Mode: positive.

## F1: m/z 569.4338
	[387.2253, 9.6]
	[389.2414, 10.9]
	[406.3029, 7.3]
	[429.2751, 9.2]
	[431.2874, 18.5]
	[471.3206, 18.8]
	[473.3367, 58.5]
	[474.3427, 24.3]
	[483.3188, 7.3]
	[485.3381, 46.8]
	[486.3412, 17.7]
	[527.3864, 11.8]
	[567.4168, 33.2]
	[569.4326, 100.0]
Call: Losses from the precursor: C3H6 to 527.3864. No formula scored well. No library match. RT 449 s.

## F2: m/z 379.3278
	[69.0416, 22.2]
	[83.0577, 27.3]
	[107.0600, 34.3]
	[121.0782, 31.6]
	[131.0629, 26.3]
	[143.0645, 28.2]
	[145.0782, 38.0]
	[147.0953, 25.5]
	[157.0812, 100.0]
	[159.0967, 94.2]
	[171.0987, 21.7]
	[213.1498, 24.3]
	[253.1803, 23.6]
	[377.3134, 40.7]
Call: Fragments with one fitting formula: 107.0600 C6H7N2+. No formula scored well. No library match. RT 451 s.

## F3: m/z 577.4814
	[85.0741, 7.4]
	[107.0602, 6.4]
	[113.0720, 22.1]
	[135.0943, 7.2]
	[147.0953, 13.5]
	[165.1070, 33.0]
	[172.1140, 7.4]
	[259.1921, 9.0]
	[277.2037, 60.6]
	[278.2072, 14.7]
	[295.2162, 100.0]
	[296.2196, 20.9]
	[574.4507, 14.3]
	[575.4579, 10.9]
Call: Fragments with one fitting formula: 107.0602 C6H7N2+. No formula scored well. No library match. RT 459 s.

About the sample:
Organism or sample type: Ramariopsis kunzei
MS platform: impact HD
Setting: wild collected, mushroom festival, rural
Extract: methanol
Material: mushroom fruiting body tissue
Title: Mount Pisgah Mushrooms 2019 Samples
Tags: Mushrooms, Mount Pisgah
Repository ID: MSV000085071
